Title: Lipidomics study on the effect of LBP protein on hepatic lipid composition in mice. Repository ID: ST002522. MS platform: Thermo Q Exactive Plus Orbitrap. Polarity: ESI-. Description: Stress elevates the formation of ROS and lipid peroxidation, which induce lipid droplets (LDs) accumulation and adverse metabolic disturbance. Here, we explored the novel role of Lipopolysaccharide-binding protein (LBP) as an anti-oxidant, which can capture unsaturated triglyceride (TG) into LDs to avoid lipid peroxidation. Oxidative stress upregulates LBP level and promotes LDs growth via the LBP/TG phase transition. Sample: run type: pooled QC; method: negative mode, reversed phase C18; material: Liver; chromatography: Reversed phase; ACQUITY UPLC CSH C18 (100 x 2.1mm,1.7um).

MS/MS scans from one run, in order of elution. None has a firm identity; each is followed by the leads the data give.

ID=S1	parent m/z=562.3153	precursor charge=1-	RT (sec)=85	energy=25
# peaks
[224.069, 24]
[242.080, 31]
[277.217, 999] C18H29O2-
[502.294, 477] C25H45NO7P- (C2H4O2 lost)
$$$$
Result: Ion C27H49NO9P-, likely [M+HCOO]- of C26H48NO7P; structure open. Likely class: Glycerophospholipids.

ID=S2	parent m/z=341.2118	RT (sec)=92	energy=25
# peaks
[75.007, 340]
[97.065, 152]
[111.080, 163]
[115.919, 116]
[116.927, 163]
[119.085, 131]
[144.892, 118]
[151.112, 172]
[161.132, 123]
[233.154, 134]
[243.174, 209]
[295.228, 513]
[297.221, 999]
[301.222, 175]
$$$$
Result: The ion is C22H29O3-. This scan alone may not settle the call.

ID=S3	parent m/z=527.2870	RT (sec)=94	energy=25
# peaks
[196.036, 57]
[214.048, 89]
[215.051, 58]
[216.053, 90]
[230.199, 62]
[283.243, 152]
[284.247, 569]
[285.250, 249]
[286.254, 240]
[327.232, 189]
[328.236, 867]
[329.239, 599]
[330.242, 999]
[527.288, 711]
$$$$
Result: Ranked ion formulas (unconfirmed): C22H48N4O4PS2-, score 0.14. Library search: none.

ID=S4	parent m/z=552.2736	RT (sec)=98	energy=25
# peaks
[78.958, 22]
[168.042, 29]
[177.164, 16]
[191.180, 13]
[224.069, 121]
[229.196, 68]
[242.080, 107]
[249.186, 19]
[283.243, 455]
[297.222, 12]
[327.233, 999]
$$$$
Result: Ranked ion formulas (unconfirmed): C28H43NO8P-, score 0.76. If right, neutral C28H44NO8P, [M-H]-. If C28H43NO8P-: main product ions: 327.233 C22H31O2-, 283.243 C21H31-, 242.080 C7H17NO6P-, 229.196 C17H25-, 224.069 C7H15NO5P-. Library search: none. The spectrum may be mixed.

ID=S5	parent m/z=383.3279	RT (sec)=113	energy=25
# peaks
[145.098, 387] C6H13N2O2-
[209.782, 14]
[227.775, 35]
[238.276, 15]
[301.224, 32]
[339.338, 64] C21H43N2O- (CO2 lost)
[383.328, 999] C22H43N2O3- (precursor)
$$$$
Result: Ion C22H43N2O3-, likely [M-H]- of C22H44N2O3; structure open.
Ranked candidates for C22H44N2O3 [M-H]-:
- 25% 2-amino-6-(hexadecanoylamino)hexanoic acid, CCCCCCCCCCCCCCCC(=O)NCCCCC(N)C(=O)O
- 21% Lys-C16:0, CCCCCCCCCCCCCCCC(=O)NC(CCCCN)C(=O)O
- 54% not listed

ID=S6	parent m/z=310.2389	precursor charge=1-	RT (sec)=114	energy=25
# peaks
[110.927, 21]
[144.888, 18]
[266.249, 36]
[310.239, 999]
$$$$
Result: Ion C18H32NO3-, likely [M-H]- of C18H33NO3; structure open.

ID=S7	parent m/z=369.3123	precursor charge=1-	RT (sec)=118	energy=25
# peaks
[114.019, 9]
[115.920, 21]
[116.927, 20]
[131.045, 8]
[131.082, 389] C5H11N2O2-
[228.265, 16]
[254.250, 13]
[271.221, 9]
[301.232, 12]
[325.321, 54]
[351.128, 13]
[351.266, 36]
[369.313, 999] C21H41N2O3- (precursor)
$$$$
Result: Tentatively Ornithine-C16:0, CCCCCCCCCCCCCCCC(=O)NC(CCCN)C(=O)O or a related isomer (C21H42N2O3, [M-H]-). Likely class: Carboxylic acids and derivatives.
Ranked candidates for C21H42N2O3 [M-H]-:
- 56% Ornithine-C16:0, CCCCCCCCCCCCCCCC(=O)NC(CCCN)C(=O)O
- 11% 5-amino-2-(10,12-dimethyltetradecanoylamino)pentanoic acid, CCC(C)CC(C)CCCCCCCCC(=O)NC(CCCN)C(=O)O
- 33% not listed

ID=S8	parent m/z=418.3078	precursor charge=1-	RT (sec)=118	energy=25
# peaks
[110.071, 86] C5H8N3-
[154.061, 205] C6H8N3O2-
[164.202, 14]
[281.248, 32] C18H33O2-
[301.219, 33]
[356.308, 38]
[373.968, 16]
[374.317, 62] C23H40N3O- (CO2 lost)
[418.308, 999] C24H40N3O3- (precursor)
$$$$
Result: A weak lead: FA 18:1 amide of histidine, C24H41N3O3, [M-H]-.

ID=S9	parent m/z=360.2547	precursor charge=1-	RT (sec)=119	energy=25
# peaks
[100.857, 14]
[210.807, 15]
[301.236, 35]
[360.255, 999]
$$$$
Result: Best ion formula, uncertain: C22H34NO3-.

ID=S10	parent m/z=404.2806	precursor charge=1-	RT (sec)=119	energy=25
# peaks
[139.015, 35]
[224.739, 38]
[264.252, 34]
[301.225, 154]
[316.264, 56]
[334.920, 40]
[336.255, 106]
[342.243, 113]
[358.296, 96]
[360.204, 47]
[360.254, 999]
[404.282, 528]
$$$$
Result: Formula: undetermined. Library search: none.

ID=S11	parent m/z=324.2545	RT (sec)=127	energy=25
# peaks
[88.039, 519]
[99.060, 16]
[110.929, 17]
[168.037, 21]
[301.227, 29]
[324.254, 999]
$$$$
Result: Best ion formula, uncertain: C19H34NO3-.

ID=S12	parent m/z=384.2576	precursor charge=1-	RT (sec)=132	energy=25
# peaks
[106.091, 13]
[148.043, 328] C5H10NO2S-
[226.811, 27]
[252.150, 13]
[278.249, 35] C18H32NO-
[292.265, 51] C19H34NO- (C2H4O2S lost)
[301.244, 16]
[336.255, 180] C20H34NO3- (CH4S lost)
[340.269, 18]
[384.258, 999] C21H38NO3S- (precursor)
$$$$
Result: A weak lead: FA 16:1 amide of methionine, C21H39NO3S, [M-H]-.

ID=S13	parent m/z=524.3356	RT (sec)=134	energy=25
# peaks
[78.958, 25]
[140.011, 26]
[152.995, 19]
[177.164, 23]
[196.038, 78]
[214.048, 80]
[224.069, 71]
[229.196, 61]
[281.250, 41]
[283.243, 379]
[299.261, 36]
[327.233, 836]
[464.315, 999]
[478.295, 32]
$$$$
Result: Neutral losses: C2H4O2 to 464.315. Ranked ion formulas (unconfirmed): C25H51NO8P-, score 0.87. If C25H51NO8P-: main product ions: 464.315 C23H47NO6P-, 327.233 C22H31O2-, 283.243 C21H31-, 229.196 C17H25-, 224.069 C7H15NO5P-, 214.048 C5H13NO6P-, 196.038 C5H11NO5P-. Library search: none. The spectrum may be mixed.

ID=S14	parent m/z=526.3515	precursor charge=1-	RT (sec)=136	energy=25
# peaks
[168.042, 11]
[285.257, 16]
[328.237, 11]
[329.248, 114] C22H33O2-
[377.247, 15]
[466.330, 999] C23H49NO6P- (C2H4O2 lost)
$$$$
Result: A weak lead: LPC O-16:0, C24H52NO6P, [M+HCOO]-.

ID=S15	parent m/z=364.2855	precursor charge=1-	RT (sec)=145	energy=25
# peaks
[86.061, 18]
[102.055, 525] C4H8NO2-
[144.893, 18]
[227.038, 37]
[227.061, 39]
[229.169, 17]
[283.143, 19]
[296.231, 37]
[301.212, 29]
[364.286, 999] C22H38NO3- (precursor)
$$$$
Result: Best ion formula, uncertain: C22H38NO3-. Another ion of the same compound would help confirm this.

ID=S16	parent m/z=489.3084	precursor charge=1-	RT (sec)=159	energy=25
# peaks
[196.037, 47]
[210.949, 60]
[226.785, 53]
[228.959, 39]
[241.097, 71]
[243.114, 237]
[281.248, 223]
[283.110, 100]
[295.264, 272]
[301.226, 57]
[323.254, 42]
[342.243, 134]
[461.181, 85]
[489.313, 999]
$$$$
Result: Ranked ion formulas (unconfirmed): C26H41N4O5-, score 0.19. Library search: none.

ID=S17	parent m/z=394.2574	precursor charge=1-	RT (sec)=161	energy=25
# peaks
[88.039, 150] C3H6NO2-
[126.944, 15]
[140.100, 16]
[272.075, 18]
[301.224, 41]
[326.270, 999] C19H36NO3- (CHNaO2 lost)
[376.131, 25]
[394.259, 138] C20H37NNaO5- (precursor)
$$$$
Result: Tentatively Ala-C16:0, CCCCCCCCCCCCCCCC(=O)NC(C)C(=O)O or a related isomer (C19H37NO3, [M-H+HCOONa]-). Another ion of the same compound would help confirm this.

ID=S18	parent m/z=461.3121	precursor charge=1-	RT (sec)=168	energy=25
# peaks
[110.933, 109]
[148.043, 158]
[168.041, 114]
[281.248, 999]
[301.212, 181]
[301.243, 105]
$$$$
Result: Neutral losses: C6H12O6 to 281.248. Ranked ion formulas (unconfirmed): C24H45O8-, score 0.19. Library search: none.

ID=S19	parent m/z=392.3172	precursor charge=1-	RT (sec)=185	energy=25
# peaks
[98.077, 9]
[128.107, 6]
[130.086, 496] C6H12NO2-
[348.327, 31] C23H42NO- (CO2 lost)
[392.317, 999] C24H42NO3- (precursor)
$$$$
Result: Ion C24H42NO3-, likely [M-H]- of C24H43NO3; structure open. Likely class: Carboxylic acids and derivatives. This scan alone may not settle the call.

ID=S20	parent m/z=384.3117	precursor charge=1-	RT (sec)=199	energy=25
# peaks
[112.984, 77]
[118.050, 22]
[226.779, 37]
[255.231, 20]
[256.236, 23]
[294.280, 150] C19H36NO- (C3H6O3 lost)
[296.295, 23]
[301.204, 14]
[301.237, 19]
[322.275, 266] C20H36NO2- (C2H6O2 lost)
[322.311, 20]
[324.892, 14]
[340.285, 999] C20H38NO3- (C2H4O lost)
[384.312, 599] C22H42NO4- (precursor)
$$$$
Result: [M-H]- of C22H43NO4; probably 3-hydroxy-2-(octadecanoylamino)butanoic acid, CCCCCCCCCCCCCCCCCC(=O)NC(C(=O)O)C(C)O or a near isomer. Likely class: Carboxylic acids and derivatives.
Ranked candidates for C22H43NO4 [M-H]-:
- 73% 3-hydroxy-2-(octadecanoylamino)butanoic acid, CCCCCCCCCCCCCCCCCC(=O)NC(C(=O)O)C(C)O
- 27% not listed

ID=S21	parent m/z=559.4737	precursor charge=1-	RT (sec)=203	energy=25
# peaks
[151.864, 92]
[255.230, 99]
[277.124, 114]
[279.233, 999] C18H31O2-
[301.234, 239]
[443.793, 86]
[541.403, 90]
$$$$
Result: Best ion formula, uncertain: C36H63O4-.

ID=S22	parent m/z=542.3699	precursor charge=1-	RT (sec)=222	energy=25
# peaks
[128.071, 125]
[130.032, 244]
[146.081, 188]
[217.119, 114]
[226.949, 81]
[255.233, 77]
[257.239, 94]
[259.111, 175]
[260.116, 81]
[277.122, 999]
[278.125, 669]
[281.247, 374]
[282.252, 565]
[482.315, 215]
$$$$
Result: Best ion formula, uncertain: C29H53N2O5S-. The selected precursor is its M+1 isotope peak.

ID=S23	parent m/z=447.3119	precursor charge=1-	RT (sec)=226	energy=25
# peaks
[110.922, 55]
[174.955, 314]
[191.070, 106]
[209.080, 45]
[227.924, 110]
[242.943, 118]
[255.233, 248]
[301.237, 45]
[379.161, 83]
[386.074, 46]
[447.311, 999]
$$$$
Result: Best ion formula, uncertain: C27H43O5-.

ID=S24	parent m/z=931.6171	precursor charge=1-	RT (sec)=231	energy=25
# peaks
[301.235, 79]
[465.304, 999] C27H45O4S-
[510.871, 31]
[926.331, 35]
$$$$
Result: Best ion formula, uncertain: C54H91O8S2-. Another ion of the same compound would help confirm this.

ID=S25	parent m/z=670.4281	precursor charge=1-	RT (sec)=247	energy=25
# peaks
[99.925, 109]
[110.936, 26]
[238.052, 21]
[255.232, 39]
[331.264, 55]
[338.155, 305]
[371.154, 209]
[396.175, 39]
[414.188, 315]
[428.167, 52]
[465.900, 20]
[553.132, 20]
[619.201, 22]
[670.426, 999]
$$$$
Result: Ranked ion formulas (unconfirmed): C34H60N3O10-, score 0.28. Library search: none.

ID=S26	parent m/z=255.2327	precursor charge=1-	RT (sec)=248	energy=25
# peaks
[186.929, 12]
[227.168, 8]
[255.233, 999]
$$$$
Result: Reads as inorganic or metal-containing ion. This scan alone may not settle the call.

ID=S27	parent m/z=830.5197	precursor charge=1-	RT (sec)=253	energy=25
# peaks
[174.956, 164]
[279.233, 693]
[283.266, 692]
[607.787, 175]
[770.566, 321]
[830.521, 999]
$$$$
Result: Best ion formula, uncertain: C43H77NO12P-. This scan alone may not settle the call.

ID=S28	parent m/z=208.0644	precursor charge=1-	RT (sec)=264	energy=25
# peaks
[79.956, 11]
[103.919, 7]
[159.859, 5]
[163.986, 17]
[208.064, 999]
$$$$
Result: Best ion formula, uncertain: C7H14NO4S-. This scan alone may not settle the call.

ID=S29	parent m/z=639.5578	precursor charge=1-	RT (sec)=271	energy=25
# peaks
[82.336, 244]
[86.999, 276]
[87.470, 263]
[106.684, 287]
[281.249, 999] C18H33O2-
[301.238, 439] C17H33O4-
$$$$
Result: Best ion formula, uncertain: C39H75O6-.
